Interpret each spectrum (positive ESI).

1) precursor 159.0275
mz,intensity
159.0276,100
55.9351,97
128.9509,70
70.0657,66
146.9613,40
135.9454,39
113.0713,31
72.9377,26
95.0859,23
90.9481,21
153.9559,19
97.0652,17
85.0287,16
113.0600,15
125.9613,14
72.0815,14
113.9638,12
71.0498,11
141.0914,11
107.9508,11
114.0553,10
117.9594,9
Likely inorganic or metal-containing ion. This scan alone may not settle the call. (p = 0.78). Retention time: 0.5 min.

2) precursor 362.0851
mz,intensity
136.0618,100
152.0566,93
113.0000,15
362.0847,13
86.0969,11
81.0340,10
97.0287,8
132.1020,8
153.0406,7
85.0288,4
Tentative composition C11H17N5O7P+. Class: Purine nucleotides. (p = 0.57). Retention time: 0.4 min.
Annotated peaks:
- 81.0340 C5H5O+
- 86.0969 C5H12N+
- 97.0287 C5H5O2+
- 113.0000 CH6O4P+
- 132.1020 C6H14NO2+
- 362.0847 precursor
Candidates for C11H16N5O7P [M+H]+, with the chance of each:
- 30% COP(=O)(O)OC1C(CO)OC(n2cnc3c(N)ncnc32)C1O
- 3% COP(=O)(O)OCC1OC(n2cnc3c(N)ncnc32)C(O)C1O
- 67% not listed

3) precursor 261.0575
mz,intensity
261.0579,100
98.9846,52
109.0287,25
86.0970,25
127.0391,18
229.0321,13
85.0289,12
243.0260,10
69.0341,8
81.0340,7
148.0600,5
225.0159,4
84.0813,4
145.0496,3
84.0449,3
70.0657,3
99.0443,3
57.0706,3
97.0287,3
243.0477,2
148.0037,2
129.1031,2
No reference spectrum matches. No formula scored well. Losses from the precursor: CH4O to 229.0321. Low-mass fragments fit 109.0287 C6H5O2+, 99.0443 C5H7O2+, 85.0289 C4H5O2+, 81.0340 C5H5O+, 69.0341 C4H5O+. Retention time: 0.5 min.

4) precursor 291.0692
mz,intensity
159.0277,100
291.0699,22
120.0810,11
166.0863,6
Likely formula C10H12N4O5 ([M+Na]+, ion C10H12N4NaO5+). (p = 0.77). Retention time: 0.5 min.
Annotated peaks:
- 120.0810 C8H10N+ loss of C2H2N3NaO5
- 159.0277 C5H4N4NaO+ loss of C5H8O4
- 166.0863 C9H12NO2+ loss of CN3NaO3
- 291.0699 precursor
Candidates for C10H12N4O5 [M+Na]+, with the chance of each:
- 38% Inosine, O=c1nc[nH]c2c1ncn2C1OC(CO)C(O)C1O
- 3% O=c1ncn(C2OC(CO)C(O)C2O)c2nc[nH]c12
- 59% not listed

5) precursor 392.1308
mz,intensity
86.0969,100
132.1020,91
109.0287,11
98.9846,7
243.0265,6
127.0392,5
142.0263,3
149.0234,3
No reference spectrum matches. Tentative formulas, best first: C17H23NNaO8+ (92% of fragment height); C12H27NO11P+ (92% of fragment height); C14H27KNO9+ (92% of fragment height). Low-mass fragments fit 109.0287 C6H5O2+, 86.0969 C5H12N+. Retention time: 0.4 min.

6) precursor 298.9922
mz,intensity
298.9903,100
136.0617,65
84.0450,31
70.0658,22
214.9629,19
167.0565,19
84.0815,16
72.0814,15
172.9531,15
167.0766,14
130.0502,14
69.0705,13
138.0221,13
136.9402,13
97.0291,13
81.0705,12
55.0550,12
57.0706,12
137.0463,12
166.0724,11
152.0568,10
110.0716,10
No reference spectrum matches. No formula scored well. Losses from the precursor: C6H10O5 to 136.9402. Low-mass fragments fit 97.0291 C5H5O2+, 84.0815 C5H10N+, 84.0450 C4H6NO+, 81.0705 C6H9+, 72.0814 C4H10N+, 70.0658 C4H8N+, 69.0705 C5H9+, 57.0706 C4H9+, 55.0550 C4H7+. Retention time: 0.5 min.

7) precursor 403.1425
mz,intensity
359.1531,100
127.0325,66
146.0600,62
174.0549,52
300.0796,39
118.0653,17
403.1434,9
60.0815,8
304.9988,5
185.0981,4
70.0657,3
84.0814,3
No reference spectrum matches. Tentative formulas, best first: C19H23N4O4S+ (92% of fragment height). If right, neutral C19H22N4O4S, [M+H]+. Under C19H23N4O4S+: main product ions: 359.1531 C18H23N4O2S+, 300.0796 C15H14N3O2S+, 174.0549 C10H8NO2+, 146.0600 C9H8NO+, 127.0325 C5H7N2S+, 118.0653 C8H8N+, 60.0815 C3H10N+. Losses from the precursor: CO2 to 359.1531. Retention time: 0.5 min.

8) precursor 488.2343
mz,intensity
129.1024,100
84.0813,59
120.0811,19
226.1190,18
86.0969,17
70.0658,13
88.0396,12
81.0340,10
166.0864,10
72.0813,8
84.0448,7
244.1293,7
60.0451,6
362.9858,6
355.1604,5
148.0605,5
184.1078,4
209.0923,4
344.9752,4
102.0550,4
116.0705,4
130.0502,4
[M+H]+ of C20H33N5O9; probably Ac-SDKP, CC(=O)NC(CO)C(=O)NC(CC(=O)O)C(=O)NC(CCCCN)C(=O)N1CCCC1C(=O)O or a near isomer. Class: Polypeptides. (p = 0.71). Retention time: 0.5 min.
Annotated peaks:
- 60.0451 C2H6NO+
- 70.0658 C4H8N+
- 72.0813 C4H10N+
- 81.0340 C5H5O+
- 84.0448 C4H6NO+
- 84.0813 C5H10N+
- 86.0969 C5H12N+
- 88.0396 C3H6NO2+
- 102.0550 C4H8NO2+
- 116.0705 C5H10NO2+
- 120.0811 C8H10N+
- 129.1024 C6H13N2O+
- 148.0605 C5H10NO4+
- 166.0864 C9H12NO2+
- 184.1078 C8H14N3O2+
- 209.0923 C10H13N2O3+
- 226.1190 C10H16N3O3+
- 244.1293 C10H18N3O4+
- 355.1604 C15H23N4O6+ loss of C5H11NO3
Candidates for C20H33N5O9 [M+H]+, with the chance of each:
- 71% Ac-SDKP, CC(=O)NC(CO)C(=O)NC(CC(=O)O)C(=O)NC(CCCCN)C(=O)N1CCCC1C(=O)O
- 29% not listed

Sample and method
Source: Golden Syrian hamster
Instrument: Q Exactive Plus
Sample: method: C8 column, positive mode, Q Exactive Plus; treatment: no antibiotics; material: spleen; health: uninfected
Title: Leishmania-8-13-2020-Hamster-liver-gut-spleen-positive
